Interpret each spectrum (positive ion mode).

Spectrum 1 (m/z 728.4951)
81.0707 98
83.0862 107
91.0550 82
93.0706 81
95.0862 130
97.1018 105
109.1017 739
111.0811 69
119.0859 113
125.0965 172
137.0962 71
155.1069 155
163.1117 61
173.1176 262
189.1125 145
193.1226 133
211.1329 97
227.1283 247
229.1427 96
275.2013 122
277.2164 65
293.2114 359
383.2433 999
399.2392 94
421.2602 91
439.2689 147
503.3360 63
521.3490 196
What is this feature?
C39H70NO11+; most likely C39H66O11 as [M+NH4]+. No structure assigned. This scan alone may not settle the call. It comes off at 10.0 min.
Peak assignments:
521.3490 C30H49O7+
421.2602 C24H37O6+
399.2392 C21H35O7+
383.2433 C21H35O6+
293.2114 C18H29O3+
277.2164 C18H29O2+
275.2013 C18H27O2+
227.1283 C12H19O4+
211.1329 C12H19O3+
193.1226 C12H17O2+
189.1125 C9H17O4+
173.1176 C9H17O3+
163.1117 C11H15O+
155.1069 C9H15O2+
137.0962 C9H13O+
125.0965 C8H13O+
119.0859 C9H11+
111.0811 C7H11O+
109.1017 C8H13+
97.1018 C7H13+
95.0862 C7H11+
93.0706 C7H9+
91.0550 C7H7+
83.0862 C6H11+
81.0707 C6H9+

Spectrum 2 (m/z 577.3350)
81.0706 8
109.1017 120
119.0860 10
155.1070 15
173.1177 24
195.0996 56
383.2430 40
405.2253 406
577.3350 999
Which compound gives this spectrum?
Tentative composition C30H50NaO9+. It comes off at 10.0 min.
Peak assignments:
577.3350 C30H50NaO9+ (precursor)
405.2253 C21H34NaO6+
195.0996 C9H16NaO3+
173.1177 C9H17O3+
109.1017 C8H13+

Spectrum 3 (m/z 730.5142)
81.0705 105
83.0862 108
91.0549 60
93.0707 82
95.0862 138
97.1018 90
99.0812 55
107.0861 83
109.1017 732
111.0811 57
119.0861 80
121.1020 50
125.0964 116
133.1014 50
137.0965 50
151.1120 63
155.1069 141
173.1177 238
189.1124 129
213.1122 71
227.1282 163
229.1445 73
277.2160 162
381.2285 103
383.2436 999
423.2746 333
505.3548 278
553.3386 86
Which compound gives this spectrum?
C39H72NO11+; most likely C39H68O11 as [M+NH4]+. No structure assigned. It comes off at 9.8 min.
Peak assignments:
423.2746 C24H39O6+
383.2436 C21H35O6+
381.2285 C21H33O6+
229.1445 C12H21O4+
227.1282 C12H19O4+
213.1122 C11H17O4+
189.1124 C9H17O4+
173.1177 C9H17O3+
155.1069 C9H15O2+
151.1120 C10H15O+
137.0965 C9H13O+
133.1014 C10H13+
125.0964 C8H13O+
121.1020 C9H13+
119.0861 C9H11+
111.0811 C7H11O+
109.1017 C8H13+
107.0861 C8H11+
99.0812 C6H11O+
97.1018 C7H13+
95.0862 C7H11+
93.0707 C7H9+
91.0549 C7H7+
83.0862 C6H11+
81.0705 C6H9+

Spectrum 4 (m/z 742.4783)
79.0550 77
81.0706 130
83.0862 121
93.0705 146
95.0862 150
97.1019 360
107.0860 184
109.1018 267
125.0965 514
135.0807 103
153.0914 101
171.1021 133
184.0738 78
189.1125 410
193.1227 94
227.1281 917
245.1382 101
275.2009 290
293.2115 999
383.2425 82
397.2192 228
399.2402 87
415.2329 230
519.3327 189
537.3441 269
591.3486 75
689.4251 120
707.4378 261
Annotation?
By mass alone: 171.1021 C9H15O3+, 135.0807 C9H11O+, 125.0965 C8H13O+, 109.1018 C8H13+, 107.0860 C8H11+, 97.1019 C7H13+, 95.0862 C7H11+, 93.0705 C7H9+, 83.0862 C6H11+, 81.0706 C6H9+, 79.0550 C6H7+. Formula: undetermined. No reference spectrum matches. It comes off at 10.0 min.

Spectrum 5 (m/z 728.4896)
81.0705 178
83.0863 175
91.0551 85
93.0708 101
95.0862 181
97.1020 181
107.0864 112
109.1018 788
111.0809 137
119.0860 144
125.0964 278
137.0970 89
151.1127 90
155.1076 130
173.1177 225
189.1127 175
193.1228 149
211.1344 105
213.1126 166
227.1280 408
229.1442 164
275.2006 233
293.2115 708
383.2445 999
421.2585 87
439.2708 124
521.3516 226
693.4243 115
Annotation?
By mass alone: 173.1177 C9H17O3+, 155.1076 C9H15O2+, 151.1127 C10H15O+, 137.0970 C9H13O+, 125.0964 C8H13O+, 119.0860 C9H11+, 111.0809 C7H11O+, 109.1018 C8H13+, 107.0864 C8H11+, 97.1020 C7H13+, 95.0862 C7H11+, 91.0551 C7H7+, 83.0863 C6H11+, 81.0705 C6H9+. Tentative formulas, best first: C46H66NO6+ (92% of fragment height). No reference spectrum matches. It comes off at 9.9 min.

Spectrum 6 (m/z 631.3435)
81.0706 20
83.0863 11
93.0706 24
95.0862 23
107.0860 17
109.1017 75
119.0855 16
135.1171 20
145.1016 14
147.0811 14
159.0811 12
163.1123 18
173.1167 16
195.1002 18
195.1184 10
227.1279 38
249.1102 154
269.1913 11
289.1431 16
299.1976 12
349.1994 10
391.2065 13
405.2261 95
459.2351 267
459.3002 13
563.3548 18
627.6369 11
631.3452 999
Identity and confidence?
Tentative composition C33H52NaO10+. Another ion of the same compound would help confirm this. It comes off at 9.8 min.
Peak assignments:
631.3452 C33H52NaO10+ (precursor)
405.2261 C21H34NaO6+
269.1913 C19H25O+
249.1102 C12H18NaO4+
227.1279 C12H19O4+
195.1002 C9H16NaO3+
163.1123 C11H15O+
159.0811 C11H11O+
147.0811 C10H11O+
145.1016 C11H13+
135.1171 C10H15+
119.0855 C9H11+
109.1017 C8H13+
107.0860 C8H11+
95.0862 C7H11+
93.0706 C7H9+
83.0863 C6H11+
81.0706 C6H9+

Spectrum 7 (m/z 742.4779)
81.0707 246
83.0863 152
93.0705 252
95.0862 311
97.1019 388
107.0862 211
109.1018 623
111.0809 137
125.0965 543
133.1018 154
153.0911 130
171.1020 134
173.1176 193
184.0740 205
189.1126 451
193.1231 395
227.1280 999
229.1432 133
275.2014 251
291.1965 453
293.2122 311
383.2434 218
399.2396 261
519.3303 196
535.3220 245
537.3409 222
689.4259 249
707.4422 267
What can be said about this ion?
Precursor loses H2O + NH3 to 707.4422. By mass alone: 173.1176 C9H17O3+, 171.1020 C9H15O3+, 133.1018 C10H13+, 125.0965 C8H13O+, 111.0809 C7H11O+, 109.1018 C8H13+, 107.0862 C8H11+, 97.1019 C7H13+, 95.0862 C7H11+, 93.0705 C7H9+, 83.0863 C6H11+. Formula: undetermined. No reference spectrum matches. It comes off at 10.1 min.

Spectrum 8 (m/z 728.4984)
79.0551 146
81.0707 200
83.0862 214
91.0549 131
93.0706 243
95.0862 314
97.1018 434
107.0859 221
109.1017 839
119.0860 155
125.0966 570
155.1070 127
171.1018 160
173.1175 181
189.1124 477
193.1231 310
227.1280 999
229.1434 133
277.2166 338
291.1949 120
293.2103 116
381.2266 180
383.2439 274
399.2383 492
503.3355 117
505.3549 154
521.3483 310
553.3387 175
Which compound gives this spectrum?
Tentative composition C39H70NO11+. It comes off at 10.1 min.
Peak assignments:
553.3387 C30H49O9+
521.3483 C30H49O7+
505.3549 C30H49O6+
399.2383 C21H35O7+
383.2439 C21H35O6+
277.2166 C18H29O2+
229.1434 C12H21O4+
227.1280 C12H19O4+
193.1231 C12H17O2+
189.1124 C9H17O4+
173.1175 C9H17O3+
171.1018 C9H15O3+
155.1070 C9H15O2+
125.0966 C8H13O+
119.0860 C9H11+
109.1017 C8H13+
107.0859 C8H11+
97.1018 C7H13+
95.0862 C7H11+
93.0706 C7H9+
91.0549 C7H7+
83.0862 C6H11+
81.0707 C6H9+
79.0551 C6H7+

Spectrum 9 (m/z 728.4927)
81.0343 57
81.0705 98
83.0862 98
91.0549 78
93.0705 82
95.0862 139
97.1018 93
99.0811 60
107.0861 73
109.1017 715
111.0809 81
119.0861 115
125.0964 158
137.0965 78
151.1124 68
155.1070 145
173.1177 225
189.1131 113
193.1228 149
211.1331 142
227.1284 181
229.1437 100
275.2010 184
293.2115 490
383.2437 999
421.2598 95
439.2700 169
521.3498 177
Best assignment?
Tentative composition C39H70NO11+. This scan alone may not settle the call. It comes off at 10.0 min.
Peak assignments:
521.3498 C30H49O7+
439.2700 C24H39O7+
421.2598 C24H37O6+
383.2437 C21H35O6+
293.2115 C18H29O3+
275.2010 C18H27O2+
229.1437 C12H21O4+
227.1284 C12H19O4+
211.1331 C12H19O3+
193.1228 C12H17O2+
189.1131 C9H17O4+
173.1177 C9H17O3+
155.1070 C9H15O2+
151.1124 C10H15O+
137.0965 C9H13O+
125.0964 C8H13O+
119.0861 C9H11+
111.0809 C7H11O+
109.1017 C8H13+
107.0861 C8H11+
99.0811 C6H11O+
97.1018 C7H13+
95.0862 C7H11+
93.0705 C7H9+
91.0549 C7H7+
83.0862 C6H11+
81.0705 C6H9+
81.0343 C5H5O+

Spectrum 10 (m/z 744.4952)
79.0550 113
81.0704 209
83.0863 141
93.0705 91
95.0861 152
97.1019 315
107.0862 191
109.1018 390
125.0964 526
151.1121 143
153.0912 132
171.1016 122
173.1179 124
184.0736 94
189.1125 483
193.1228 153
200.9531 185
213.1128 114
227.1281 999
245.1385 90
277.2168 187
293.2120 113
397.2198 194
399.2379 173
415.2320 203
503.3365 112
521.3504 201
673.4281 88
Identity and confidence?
By mass alone: 173.1179 C9H17O3+, 151.1121 C10H15O+, 125.0964 C8H13O+, 109.1018 C8H13+, 107.0862 C8H11+, 97.1019 C7H13+, 95.0861 C7H11+, 93.0705 C7H9+, 83.0863 C6H11+, 81.0704 C6H9+, 79.0550 C6H7+. Formula: undetermined. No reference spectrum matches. It comes off at 9.9 min.

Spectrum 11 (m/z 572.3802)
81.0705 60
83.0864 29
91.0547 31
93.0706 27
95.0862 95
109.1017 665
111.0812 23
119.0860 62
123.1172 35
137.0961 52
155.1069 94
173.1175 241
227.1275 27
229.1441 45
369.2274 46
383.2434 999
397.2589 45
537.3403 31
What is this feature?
Tentative composition C30H54NO9+. It comes off at 9.8 min.
Peak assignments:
397.2589 C22H37O6+
383.2434 C21H35O6+
369.2274 C20H33O6+
229.1441 C12H21O4+
173.1175 C9H17O3+
155.1069 C9H15O2+
137.0961 C9H13O+
119.0860 C9H11+
109.1017 C8H13+
95.0862 C7H11+
81.0705 C6H9+

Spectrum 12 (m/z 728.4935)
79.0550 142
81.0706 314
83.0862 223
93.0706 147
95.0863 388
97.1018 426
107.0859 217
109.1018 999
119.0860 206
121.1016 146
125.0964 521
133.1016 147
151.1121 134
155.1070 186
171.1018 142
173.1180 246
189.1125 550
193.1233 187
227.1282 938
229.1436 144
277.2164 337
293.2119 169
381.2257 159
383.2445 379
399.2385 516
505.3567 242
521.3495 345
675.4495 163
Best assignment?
Tentative composition C39H70NO11+. It comes off at 10.1 min.
Peak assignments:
675.4495 C39H63O9+ (loss of 2 H2O + NH3)
521.3495 C30H49O7+
399.2385 C21H35O7+
383.2445 C21H35O6+
293.2119 C18H29O3+
277.2164 C18H29O2+
229.1436 C12H21O4+
227.1282 C12H19O4+
193.1233 C12H17O2+
189.1125 C9H17O4+
173.1180 C9H17O3+
171.1018 C9H15O3+
155.1070 C9H15O2+
151.1121 C10H15O+
133.1016 C10H13+
125.0964 C8H13O+
121.1016 C9H13+
119.0860 C9H11+
109.1018 C8H13+
107.0859 C8H11+
97.1018 C7H13+
95.0863 C7H11+
93.0706 C7H9+
83.0862 C6H11+
81.0706 C6H9+
79.0550 C6H7+

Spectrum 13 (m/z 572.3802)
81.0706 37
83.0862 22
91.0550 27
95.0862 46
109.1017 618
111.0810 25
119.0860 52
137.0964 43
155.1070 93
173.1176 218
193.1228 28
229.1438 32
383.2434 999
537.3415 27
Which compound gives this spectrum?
Tentative composition C30H54NO9+. It comes off at 9.9 min.
Peak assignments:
383.2434 C21H35O6+
173.1176 C9H17O3+
155.1070 C9H15O2+
137.0964 C9H13O+
119.0860 C9H11+
109.1017 C8H13+
95.0862 C7H11+

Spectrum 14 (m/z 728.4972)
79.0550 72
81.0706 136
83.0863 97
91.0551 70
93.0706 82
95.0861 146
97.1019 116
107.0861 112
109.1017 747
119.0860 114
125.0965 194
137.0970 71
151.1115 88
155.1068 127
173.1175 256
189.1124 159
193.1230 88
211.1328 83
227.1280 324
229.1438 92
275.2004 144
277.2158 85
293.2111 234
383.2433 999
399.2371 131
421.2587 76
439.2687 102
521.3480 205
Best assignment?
Tentative composition C39H70NO11+. This scan alone may not settle the call. It comes off at 10.0 min.
Peak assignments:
521.3480 C30H49O7+
421.2587 C24H37O6+
383.2433 C21H35O6+
229.1438 C12H21O4+
227.1280 C12H19O4+
211.1328 C12H19O3+
193.1230 C12H17O2+
189.1124 C9H17O4+
173.1175 C9H17O3+
155.1068 C9H15O2+
151.1115 C10H15O+
137.0970 C9H13O+
125.0965 C8H13O+
119.0860 C9H11+
109.1017 C8H13+
107.0861 C8H11+
97.1019 C7H13+
95.0861 C7H11+
93.0706 C7H9+
91.0551 C7H7+
83.0863 C6H11+
81.0706 C6H9+
79.0550 C6H7+

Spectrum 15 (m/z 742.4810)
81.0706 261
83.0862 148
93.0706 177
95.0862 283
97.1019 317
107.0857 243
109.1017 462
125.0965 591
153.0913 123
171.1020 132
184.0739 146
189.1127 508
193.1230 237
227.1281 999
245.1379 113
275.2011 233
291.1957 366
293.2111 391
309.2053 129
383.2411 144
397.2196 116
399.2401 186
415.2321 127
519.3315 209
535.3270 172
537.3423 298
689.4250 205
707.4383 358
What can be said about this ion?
By mass alone: 171.1020 C9H15O3+, 125.0965 C8H13O+, 109.1017 C8H13+, 107.0857 C8H11+, 97.1019 C7H13+, 95.0862 C7H11+, 93.0706 C7H9+, 83.0862 C6H11+, 81.0706 C6H9+. Formula: undetermined. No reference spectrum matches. It comes off at 10.1 min.

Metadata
Sample origin: Mus musculus
Acquired on: Q Exactive
Preparation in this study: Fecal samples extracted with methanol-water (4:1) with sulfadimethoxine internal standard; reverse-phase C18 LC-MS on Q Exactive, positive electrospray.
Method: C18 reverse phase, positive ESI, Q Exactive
Health: healthy
Extract: methanol-water (4:1)
Material: feces
Title: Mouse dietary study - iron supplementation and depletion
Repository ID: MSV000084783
